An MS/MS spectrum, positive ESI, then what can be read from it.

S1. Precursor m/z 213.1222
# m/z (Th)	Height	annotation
70.0656	51	C4H8N+
84.0816	7
103.0528	6	C8H7+
108.0798	6	C7H10N+
109.0695	9
110.0592	8	C6H8NO+
121.0729	7
123.0781	14
125.0708	38	C6H9N2O+ (loss of C4H8O2)
126.0736	9
127.0863	6	C6H11N2O+ (loss of C4H6O2)
134.0603	14
134.0947	7
136.0782	7
137.0596	6	C8H9O2+ (loss of C2H8N2O)
149.1073	9	C9H13N2+ (loss of CH2O2 + H2O)
151.0782	7
152.0679	9
153.0656	100	C7H9N2O2+ (loss of C3H8O)
166.0850	7	C9H12NO2+ (loss of CH5NO)
194.0857	6
195.0745	8
-> Tentative composition C10H17N2O3+. (p = 0.77). RT 0.4 min.

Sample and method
Source: Mus musculus
Mass spectrometer: maXis
Preparation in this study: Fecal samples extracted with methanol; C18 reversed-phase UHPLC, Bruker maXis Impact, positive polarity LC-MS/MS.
Material: feces
Method: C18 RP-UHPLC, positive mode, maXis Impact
Extract: methanol
Title: SEED Mouse Fecal
Tags: mouse, fecal, SEED
MassIVE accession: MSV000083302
